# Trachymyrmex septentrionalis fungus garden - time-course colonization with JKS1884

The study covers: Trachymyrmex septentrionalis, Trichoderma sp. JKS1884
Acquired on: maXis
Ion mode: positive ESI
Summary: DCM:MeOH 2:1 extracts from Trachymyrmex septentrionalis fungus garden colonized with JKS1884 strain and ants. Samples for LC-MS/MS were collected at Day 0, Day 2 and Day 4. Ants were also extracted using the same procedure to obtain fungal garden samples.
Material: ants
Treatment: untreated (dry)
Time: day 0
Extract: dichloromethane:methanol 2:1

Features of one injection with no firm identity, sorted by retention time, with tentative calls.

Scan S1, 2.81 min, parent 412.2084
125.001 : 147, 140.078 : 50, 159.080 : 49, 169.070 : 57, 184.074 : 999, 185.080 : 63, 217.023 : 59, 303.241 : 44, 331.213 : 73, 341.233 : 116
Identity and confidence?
Best ion formula, uncertain: C17H35NO8P+. Class: Glycerophospholipids.
Peak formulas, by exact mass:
  125.001 C2H6O4P+
  159.080 C11H11O+
  184.074 C5H15NO4P+

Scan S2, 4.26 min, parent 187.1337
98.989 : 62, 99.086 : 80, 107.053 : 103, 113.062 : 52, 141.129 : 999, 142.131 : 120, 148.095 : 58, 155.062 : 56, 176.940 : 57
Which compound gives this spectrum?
Precursor loses CH2O2 to 141.129. By mass alone: 141.129 C9H17O+. Formula: undetermined. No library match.

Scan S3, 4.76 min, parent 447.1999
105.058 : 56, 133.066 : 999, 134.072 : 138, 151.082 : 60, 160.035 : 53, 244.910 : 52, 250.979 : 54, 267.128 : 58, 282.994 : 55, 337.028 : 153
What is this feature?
Best ion formula, uncertain: C24H31O8+.
Candidates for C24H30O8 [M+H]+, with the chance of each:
  O=C(CCc1ccc(O)cc1)CC(CCc1ccc(O)cc1)OC1OCC(O)C(O)C1O, p=11%
  none of these, p=89%
Peak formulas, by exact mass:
  133.066 C9H9O+

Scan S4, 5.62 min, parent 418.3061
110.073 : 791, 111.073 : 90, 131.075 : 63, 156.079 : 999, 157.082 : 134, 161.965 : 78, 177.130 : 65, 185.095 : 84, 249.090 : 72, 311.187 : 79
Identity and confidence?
Tentative formulas, best first: C22H45NO4P+ 0.19. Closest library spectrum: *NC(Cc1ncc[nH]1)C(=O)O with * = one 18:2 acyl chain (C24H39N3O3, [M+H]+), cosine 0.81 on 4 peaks; too weak to name it.

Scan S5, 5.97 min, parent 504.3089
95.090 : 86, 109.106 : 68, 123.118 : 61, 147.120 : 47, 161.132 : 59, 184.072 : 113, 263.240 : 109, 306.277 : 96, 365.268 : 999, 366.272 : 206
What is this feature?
Best ion formula, uncertain: C25H47NO7P+. This scan alone may not settle the call.

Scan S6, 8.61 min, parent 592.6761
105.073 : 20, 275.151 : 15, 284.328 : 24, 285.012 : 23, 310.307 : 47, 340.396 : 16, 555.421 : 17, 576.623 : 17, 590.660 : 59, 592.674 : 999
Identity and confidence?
Formula: undetermined. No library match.

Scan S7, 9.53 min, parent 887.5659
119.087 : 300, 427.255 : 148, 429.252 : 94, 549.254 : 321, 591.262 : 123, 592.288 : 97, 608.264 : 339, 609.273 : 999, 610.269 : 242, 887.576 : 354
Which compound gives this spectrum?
Best ion formula, uncertain: C55H75N4O6+. Class: Tetrapyrroles and derivatives.
Candidates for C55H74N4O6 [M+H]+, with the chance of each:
  Bacteriochlorophyll B, CC=C1c2cc3[nH]c4c(c3C)C(=O)C(C(=O)OC)c4c3nc(cc4[nH]c(cc(n2)C1C)c(C(C)=O)c4C)C(C)C3CCC(=O)OCC=C(C)CCCC(C)CCCC(C)CCCC(C)C, p=15%
  C=Cc1c2[nH]c(c1C)C=C1NC(=C3c4[nH]c(c(C)c4C(=O)C3C(=O)OC)C=c3[nH]c(c(C=O)c3CC)=C2)C(CCC(=O)OCC=C(C)CCCC(C)CCCC(C)CCCC(C)C)C1C, p=5%
  C=Cc1c(=CO)c2cc3nc(c4c5nc(cc6[nH]c(cc1[nH]2)c(C)c6CC)=C(C)C5=C(O)C4C(=O)OC)C(CCC(=O)OCC=C(C)CCCC(C)CCCC(C)CCCC(C)C)C3C, p=4%
  none of these, p=76%
Peak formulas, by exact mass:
  119.087 C9H11+
  427.255 C20H35N4O6+
  429.252 C23H33N4O4+
  549.254 C33H33N4O4+
  591.262 C35H35N4O5+
  608.264 C35H36N4O6+•
  609.273 C35H37N4O6+
  887.576 C55H75N4O6+ precursor
